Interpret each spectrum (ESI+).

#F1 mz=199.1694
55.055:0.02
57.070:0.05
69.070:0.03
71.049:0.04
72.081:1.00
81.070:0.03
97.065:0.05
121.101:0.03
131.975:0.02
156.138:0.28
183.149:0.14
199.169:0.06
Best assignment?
Ion C12H23O2+, likely [M+H]+ of C12H22O2; structure open. Much of the strong signal is not assigned to this ion. Retention 183 s.

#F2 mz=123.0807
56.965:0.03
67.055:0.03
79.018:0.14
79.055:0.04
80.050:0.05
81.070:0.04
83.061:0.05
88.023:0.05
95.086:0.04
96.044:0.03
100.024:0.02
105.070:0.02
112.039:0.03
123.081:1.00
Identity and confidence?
The ion is C8H11O+. Possibly formed in the source. Retention 196 s.

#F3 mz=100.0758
55.055:0.26 (C4H7+ (CH3NO lost))
56.050:0.11 (C3H6N+ (C2H4O lost))
56.965:0.02
57.045:0.01
57.070:0.21 (C4H9+ (HNCO lost))
59.061:0.07
60.045:0.03 (C2H6NO+ (C3H4 lost))
72.081:0.03 (C4H10N+ (CO lost))
73.040:0.01
79.018:0.01
82.065:0.04 (C5H8N+ (H2O lost))
83.049:0.15 (C5H7O+ (NH3 lost))
84.053:0.01
100.076:1.00 (C5H10NO+ precursor)
Which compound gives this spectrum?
Ion C5H10NO+, likely [M+H]+ of C5H9NO; structure open. Retention 185 s.
Possible structures for C5H9NO [M+H]+ (probability): 2-methylbut-2-enamide, CC=C(C)C(N)=O: 0.18; not listed: 0.82

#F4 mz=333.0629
105.034:0.03 (C7H5O+)
130.065:0.08 (C9H8N+)
149.060:0.27 (C9H9O2+ (C3H5N4NaO2S lost))
150.063:0.04
177.051:0.01
333.063:1.00 (C12H14N4NaO4S+ precursor)
Which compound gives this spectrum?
Ion formula probably C12H14N4NaO4S+. Retention 195 s.

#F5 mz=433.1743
81.070:0.07 (C6H9+)
83.049:0.05 (C5H7O+)
90.977:0.05
95.086:0.06 (C7H11+)
118.086:1.00 (C5H12NO2+)
119.090:0.07
135.117:0.06 (C10H15+)
153.091:0.05 (C9H13O2+)
155.106:0.05 (C9H15O2+)
161.132:0.04 (C12H17+)
181.086:0.20 (C10H13O3+)
207.065:0.04 (C11H11O4+)
237.149:0.06 (C14H21O3+ (C9H5N2NaO2 lost))
433.174:0.14 (C23H26N2NaO5+ precursor)
Which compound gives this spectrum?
Tentatively COc1cc(C=CC(=O)NCCCCNC(=O)C=Cc2ccc(O)cc2)ccc1O (C23H26N2O5, [M+Na]+). This ion alone may not settle the call. Retention 201 s.

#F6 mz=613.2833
126.022:1.00 (C2H8NO3S+)
159.117:0.16 (C12H15+)
199.148:0.19 (C15H19+)
208.064:0.27 (C7H14NO4S+)
209.133:0.33
213.164:0.16 (C16H21+)
227.143:0.34 (C16H19O+)
227.180:0.13 (C17H23+)
319.242:0.47
337.253:0.82
338.256:0.17
462.268:0.74
463.271:0.26
480.278:0.19
Best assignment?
Tentatively 3-Sulfocholyltaurine, CC(CCC(=O)NCCS(=O)(=O)O)C1CCC2C3C(O)CC4CC(OS(=O)(=O)O)CCC4(C)C3CC(O)C12C or a related isomer (C26H45NO10S2, [M+NH4]+). Retention 187 s.
Possible structures for C26H45NO10S2 [M+NH4]+ (probability): 3-Sulfocholyltaurine, CC(CCC(=O)NCCS(=O)(=O)O)C1CCC2C3C(O)CC4CC(OS(=O)(=O)O)CCC4(C)C3CC(O)C12C: 0.36; CC(CCC(=O)NCCS(=O)(=O)O)C1CCC2C3C(OS(=O)(=O)O)CC4CC(O)CCC4(C)C3CC(O)C12C: 0.10; not listed: 0.54

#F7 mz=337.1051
60.081:0.12
69.070:0.06 (C5H9+)
81.070:0.06 (C6H9+)
85.029:1.00 (C4H5O2+)
87.044:0.05 (C4H7O2+)
93.070:0.11 (C7H9+)
95.086:0.05 (C7H11+)
107.086:0.07 (C8H11+)
149.133:0.16
216.849:0.05
257.154:0.12
279.159:0.24
321.222:0.06
337.105:0.56 (C18H18NaO5+ precursor)
Best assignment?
Ion formula probably C18H18NaO5+. This scan alone may not settle the call. Retention 215 s.
Possible structures for C18H18O5 [M+Na]+ (probability): p-Hydroxyphenethyl trans-ferulate, COc1cc(C=CC(=O)OCCc2ccc(O)cc2)ccc1O: 0.04; COc1ccc2c(c1)OCC(Cc1ccc(OC)c(O)c1)C2=O: 0.04; [2-(4-methoxyphenyl)acetyl] 2-(4-methoxyphenyl)acetate, COc1ccc(CC(=O)OC(=O)Cc2ccc(OC)cc2)cc1: 0.03; 5-hydroxy-7-methoxy-3-(4-methoxybenzyl)-4-chromanone, COc1ccc(CC2COc3cc(OC)cc(O)c3C2=O)cc1: 0.03; not listed: 0.86

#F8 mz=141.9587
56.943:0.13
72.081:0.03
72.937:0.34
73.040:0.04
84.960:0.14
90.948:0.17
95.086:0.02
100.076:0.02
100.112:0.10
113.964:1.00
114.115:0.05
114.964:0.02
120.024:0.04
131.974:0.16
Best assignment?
Reads as inorganic or metal-containing ion. Retention 192 s.

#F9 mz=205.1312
67.055:0.07 (C5H7+ (C5H11N2NaO lost))
73.029:0.07
90.977:0.17
109.065:0.12 (C7H9O+ (C3H9N2Na lost))
109.101:0.12 (C8H13+ (C2H5N2NaO lost))
123.081:0.15 (C8H11O+ (C2H7N2Na lost))
126.056:0.08
126.128:0.11 (C8H16N+ (C2H2NNaO lost))
141.091:0.11
146.060:0.15
162.130:0.07
171.144:0.08
178.120:0.63 (C9H17NNaO+ (HCN lost))
205.132:1.00 (C10H18N2NaO+ precursor)
What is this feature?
The ion is C10H18N2NaO+. This scan alone may not settle the call. Retention 185 s.

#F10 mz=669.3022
72.081:0.04
93.034:0.04
145.029:0.37 (C9H5O2+)
146.032:0.04
149.060:0.10 (C9H9O2+)
177.055:1.00 (C10H9O3+)
178.058:0.11
179.070:0.04
181.086:0.07 (C10H13O3+)
191.070:0.04
201.055:0.13 (C12H9O3+)
209.081:0.27 (C11H13O4+)
265.155:0.06 (C14H21N2O3+)
267.171:0.08 (C14H23N2O3+)
Identity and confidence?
Ion formula probably C35H45N2O11+. Retention 182 s.

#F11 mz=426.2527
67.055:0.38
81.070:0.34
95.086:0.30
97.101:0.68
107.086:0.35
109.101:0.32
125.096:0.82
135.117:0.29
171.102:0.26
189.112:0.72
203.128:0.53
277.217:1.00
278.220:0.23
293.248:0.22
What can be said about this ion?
Low-mass fragments fit 171.102 C9H15O3+, 135.117 C10H15+, 125.096 C8H13O+, 109.101 C8H13+, 107.086 C8H11+, 97.101 C7H13+, 95.086 C7H11+, 81.070 C6H9+, 67.055 C5H7+. Formula: undetermined. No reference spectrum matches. Retention 214 s.

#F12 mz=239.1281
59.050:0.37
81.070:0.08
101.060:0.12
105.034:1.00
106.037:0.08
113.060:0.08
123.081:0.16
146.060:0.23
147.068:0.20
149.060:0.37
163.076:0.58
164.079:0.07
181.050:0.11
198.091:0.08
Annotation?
Low-mass fragments fit 123.081 C8H11O+, 113.060 C6H9O2+, 101.060 C5H9O2+, 81.070 C6H9+, 59.050 C3H7O+. Candidate ion formulas, none certain: C13H19O4+ (score 0.41, explains 74%). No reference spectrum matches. Retention 188 s.

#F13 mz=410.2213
67.055:0.21 (C5H7+)
81.070:0.38 (C6H9+)
93.070:0.22 (C7H9+)
95.086:0.22 (C7H11+)
111.081:0.20 (C7H11O+)
133.101:0.20 (C10H13+)
149.133:0.37 (C11H17+)
161.133:0.19 (C12H17+)
177.055:0.34 (C10H9O3+)
195.138:1.00 (C12H19O2+)
213.149:0.52 (C12H21O3+ (C6H15NO4S lost))
277.217:0.87
278.219:0.22
295.227:0.58
What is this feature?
Ion formula probably C18H36NO7S+. This scan alone may not settle the call. Retention 204 s.

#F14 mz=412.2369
67.055:0.30 (C5H7+)
81.070:0.45 (C6H9+)
95.086:0.39 (C7H11+)
97.101:0.45 (C7H13+)
107.086:0.21 (C8H11+)
109.101:0.20 (C8H13+)
125.096:0.63 (C8H13O+)
147.044:0.19 (C9H7O2+)
171.102:0.44 (C9H15O3+)
177.055:0.50 (C10H9O3+)
189.112:0.76 (C9H17O4+)
277.217:1.00
278.220:0.22
279.232:0.56
What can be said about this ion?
Ion C18H38NO7S+, likely [M+NH4]+ of C18H34O7S; structure open. Retention 196 s.

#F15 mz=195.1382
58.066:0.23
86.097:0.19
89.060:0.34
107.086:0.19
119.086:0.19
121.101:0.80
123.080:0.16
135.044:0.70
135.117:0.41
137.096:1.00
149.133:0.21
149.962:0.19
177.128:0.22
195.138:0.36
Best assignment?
Mass differences fit H2O to 177.128, CH2O2 to 149.133, C2H4O2 to 135.117. Low-mass fragments fit 149.133 C11H17+, 137.096 C9H13O+, 135.117 C10H15+, 123.080 C8H11O+, 121.101 C9H13+, 119.086 C9H11+, 107.086 C8H11+, 89.060 C4H9O2+, 86.097 C5H12N+, 58.066 C3H8N+. Commonly read as 89.060 (polyethylene glycol unit), 86.097 (leucine or isoleucine immonium), though other structures fit. Formula: undetermined. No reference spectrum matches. Retention 206 s.

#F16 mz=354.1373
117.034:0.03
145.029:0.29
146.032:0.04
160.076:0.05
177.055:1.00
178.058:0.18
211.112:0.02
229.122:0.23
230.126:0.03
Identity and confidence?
Candidate ion formulas, none certain: C17H24NO5S+ (score 0.51, explains 77%). The first would be C17H23NO5S as [M+H]+. Under C17H24NO5S+: fragment formulas: 229.122 C15H17O2+, 177.055 C10H9O3+, 160.076 C10H10NO+, 145.029 C9H5O2+. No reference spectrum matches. Retention 189 s.

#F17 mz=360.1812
95.085:0.02
105.034:0.40 (C7H5O+)
106.037:0.03
163.076:1.00 (C10H11O2+ (C10H15NO3 lost))
164.079:0.11
Identity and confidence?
Tentatively Di(propylene glycol) dibenzoate, CC(COCC(C)OC(=O)c1ccccc1)OC(=O)c1ccccc1 (C20H22O5, [M+NH4]+). Retention 197 s.
Possible structures for C20H22O5 [M+NH4]+ (probability): Di(propylene glycol) dibenzoate, CC(COCC(C)OC(=O)c1ccccc1)OC(=O)c1ccccc1: 0.63; 2-(2-benzoyloxypropoxy)propyl benzoate, CC(COC(=O)c1ccccc1)OCC(C)OC(=O)c1ccccc1: 0.14; 2-(1-benzoyloxypropan-2-yloxy)propyl benzoate, CC(COC(=O)c1ccccc1)OC(C)COC(=O)c1ccccc1: 0.06; 3-(3-benzoyloxypropoxy)propyl benzoate, O=C(OCCCOCCCOC(=O)c1ccccc1)c1ccccc1: 0.04; not listed: 0.13

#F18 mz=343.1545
89.060:0.03
95.086:0.02
105.034:0.61 (C7H5O+)
106.037:0.05
123.081:0.03
163.076:1.00 (C10H11O2+ (C10H12O3 lost))
164.079:0.12
177.055:0.02
What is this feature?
Tentatively Di(propylene glycol) dibenzoate, CC(COCC(C)OC(=O)c1ccccc1)OC(=O)c1ccccc1 (C20H22O5, [M+H]+). Class: Benzene and substituted derivatives. Retention 214 s.
Possible structures for C20H22O5 [M+H]+ (probability): Di(propylene glycol) dibenzoate, CC(COCC(C)OC(=O)c1ccccc1)OC(=O)c1ccccc1: 0.60; 2-(2-benzoyloxypropoxy)propyl benzoate, CC(COC(=O)c1ccccc1)OCC(C)OC(=O)c1ccccc1: 0.11; 3-(3-benzoyloxypropoxy)propyl benzoate, O=C(OCCCOCCCOC(=O)c1ccccc1)c1ccccc1: 0.10; 2-(1-benzoyloxypropan-2-yloxy)propyl benzoate, CC(COC(=O)c1ccccc1)OC(C)COC(=O)c1ccccc1: 0.09; not listed: 0.10

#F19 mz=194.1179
58.066:0.20 (C3H8N+ (C8H8O2 lost))
59.050:0.04 (C3H7O+ (C8H9NO lost))
89.060:0.09
93.070:0.05 (C7H9+ (C4H7NO2 lost))
107.086:0.04 (C8H11+ (C3H5NO2 lost))
121.101:0.04 (C9H13+ (C2H3NO2 lost))
126.972:0.04
130.017:0.03
135.044:0.49 (C8H7O2+ (C3H9N lost))
135.117:0.16 (C10H15+ (CHNO2 lost))
136.047:0.04
137.096:0.04 (C9H13O+ (C2H3NO lost))
172.978:0.04
194.118:1.00 (C11H16NO2+ precursor)
Identity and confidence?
Ion formula probably C11H16NO2+. Retention 213 s.
Possible structures for C11H16NO2 [M]+ (probability): (3-carboxyphenyl)methyl-trimethylazanium, C[N+](C)(C)Cc1cccc(C(=O)O)c1: 0.35; (4-carboxyphenyl)methyl-trimethylazanium, C[N+](C)(C)Cc1ccc(C(=O)O)cc1: 0.05; not listed: 0.60

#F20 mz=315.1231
105.034:0.15 (C7H5O+ benzoyl)
149.060:1.00 (C9H9O2+ (piece *CCOC(=O)c1ccccc1))
150.063:0.10
What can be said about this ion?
Likely Diethylene glycol dibenzoate, O=C(OCCOCCOC(=O)c1ccccc1)c1ccccc1 (C18H18O5, [M+H]+). Retention 207 s.
Possible structures for C18H18O5 [M+H]+ (probability): Diethylene glycol dibenzoate, O=C(OCCOCCOC(=O)c1ccccc1)c1ccccc1: 0.84; not listed: 0.16

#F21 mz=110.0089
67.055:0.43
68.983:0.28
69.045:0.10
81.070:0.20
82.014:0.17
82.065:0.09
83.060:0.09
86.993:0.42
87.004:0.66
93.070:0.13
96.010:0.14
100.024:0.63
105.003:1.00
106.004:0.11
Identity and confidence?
Probably not a sample metabolite as such: magnesium adduct ion, MgC3H4NO2+. Retention 200 s.

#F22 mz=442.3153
59.050:0.35 (C3H7O+)
81.070:0.09 (C6H9+)
107.086:0.07 (C8H11+)
117.091:0.10 (C6H13O2+)
155.070:0.08 (C8H11O3+)
159.117:0.10 (C12H15+)
177.055:0.14 (C10H9O3+)
199.148:0.09 (C15H19+)
213.164:0.09 (C16H21+)
353.248:0.12 (C24H33O2+ (H11NO4 lost))
371.258:1.00 (C24H35O3+ (H9NO3 lost))
372.262:0.36
389.269:0.33 (C24H37O4+ (2 H2O + NH3 lost))
390.272:0.08
Identity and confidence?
Tentatively alpha-Phocaecholic acid, CC(CC(O)C(=O)O)C1CCC2C3C(O)CC4CC(O)CCC4(C)C3CC(O)C12C or a related isomer (C24H40O6, [M+NH4]+). Class: Steroids and steroid derivatives. Retention 213 s.
Possible structures for C24H40O6 [M+NH4]+ (probability): alpha-Phocaecholic acid, CC(CC(O)C(=O)O)C1CCC2C3C(O)CC4CC(O)CCC4(C)C3CC(O)C12C: 0.28; CC(CC(O)C(=O)O)C1CC(O)C2C3C(O)CC4CC(O)CCC4(C)C3CCC12C: 0.11; 1b,3a,7b-Trihydroxy-5b-cholanoic acid, CC12CCC3C(C(O)CC4CC(O)CC(O)C43C)C1CCC2C(O)CCCC(=O)O: 0.08; CC(CCC(=O)O)C1CCC2C3C(O)CC4CC(O)CCC4(CO)C3CC(O)C12C: 0.04; CC(CCC(=O)O)C1(O)CCC2C3C(O)CC4CC(O)CCC4(C)C3CC(O)C21C: 0.03; not listed: 0.46

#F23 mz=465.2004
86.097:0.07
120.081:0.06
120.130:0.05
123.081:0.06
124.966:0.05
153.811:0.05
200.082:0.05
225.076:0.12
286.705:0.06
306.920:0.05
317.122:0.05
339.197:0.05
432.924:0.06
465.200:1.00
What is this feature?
The ion is C24H30N2NaO6+. This ion alone may not settle the call. Retention 186 s.

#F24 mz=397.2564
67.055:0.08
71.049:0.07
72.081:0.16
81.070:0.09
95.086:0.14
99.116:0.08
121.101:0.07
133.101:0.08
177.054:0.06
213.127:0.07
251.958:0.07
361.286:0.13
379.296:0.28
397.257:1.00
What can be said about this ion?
Low-mass fragments fit 133.101 C10H13+, 121.101 C9H13+, 95.086 C7H11+, 81.070 C6H9+, 72.081 C4H10N+, 71.049 C4H7O+, 67.055 C5H7+. Formula: undetermined. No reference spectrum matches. Retention 184 s.

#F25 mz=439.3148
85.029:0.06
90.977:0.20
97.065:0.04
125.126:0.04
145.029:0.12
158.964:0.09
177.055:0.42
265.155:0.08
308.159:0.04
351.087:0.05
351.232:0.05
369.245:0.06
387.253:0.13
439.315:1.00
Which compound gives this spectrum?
Low-mass fragments fit 97.065 C6H9O+, 85.029 C4H5O2+. Formula: undetermined. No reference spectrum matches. Retention 213 s.

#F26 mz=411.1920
72.081:0.05 (C4H10N+)
89.107:0.06 (C4H13N2+)
145.029:0.21 (C9H5O2+)
147.044:0.43 (C9H7O2+ coumaroyl acylium)
148.048:0.04
177.055:1.00 (C10H9O3+ feruloyl acylium)
178.058:0.11
218.118:0.07 (C13H16NO2+ (piece *CCCCNC(=O)C=Cc1ccc(O)cc1))
235.144:0.29 (C13H19N2O2+ (piece *NCCCCNC(=O)C=Cc1ccc(O)cc1))
236.148:0.05
248.128:0.04
261.124:0.02
265.155:0.29 (C14H21N2O3+ (C9H6O2 lost))
266.158:0.04
Identity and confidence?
Likely COc1cc(C=CC(=O)NCCCCNC(=O)C=Cc2ccc(O)cc2)ccc1O (C23H26N2O5, [M+H]+). Class: Cinnamic acids and derivatives. Retention 188 s.
Possible structures for C23H26N2O5 [M+H]+ (probability): COc1cc(C=CC(=O)NCCCCNC(=O)C=Cc2ccc(O)cc2)ccc1O: 0.72; Coumaroyl feruloylputrescine, COc1cc(C=CC(=O)N(CCCCN)C(=O)C=Cc2ccc(O)cc2)ccc1O: 0.04; not listed: 0.24

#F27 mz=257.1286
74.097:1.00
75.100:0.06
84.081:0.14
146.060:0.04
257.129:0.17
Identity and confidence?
The ion is C15H17N2O2+. This scan alone may not settle the call. Retention 182 s.

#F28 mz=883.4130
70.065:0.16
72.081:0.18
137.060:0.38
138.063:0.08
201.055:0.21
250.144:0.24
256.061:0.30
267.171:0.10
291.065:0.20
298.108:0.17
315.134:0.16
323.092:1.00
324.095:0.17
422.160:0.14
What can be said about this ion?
Low-mass fragments fit 137.060 C8H9O2+, 72.081 C4H10N+, 70.065 C4H8N+. Commonly read as 70.065 (proline immonium), though other structures fit. Formula: undetermined. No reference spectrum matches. Retention 201 s.

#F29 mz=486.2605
72.081:0.03
89.107:0.02
145.029:0.18 (C9H5O2+)
177.055:1.00 (C10H9O3+)
178.058:0.10
248.128:0.05 (C14H18NO3+)
265.155:0.40 (C14H21N2O3+)
266.158:0.05
291.134:0.03
441.202:0.05 (C24H29N2O6+ (C2H7N lost))
What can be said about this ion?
Ion formula probably C26H36N3O6+. This ion alone may not settle the call. Retention 190 s.

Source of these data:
Sample origin: Mus musculus
MS platform: Q Exactive
Method: C18 positive mode DDA Q Exactive
Material: feces
Study: Maternal Infant Mouse Antibiotics
Accession: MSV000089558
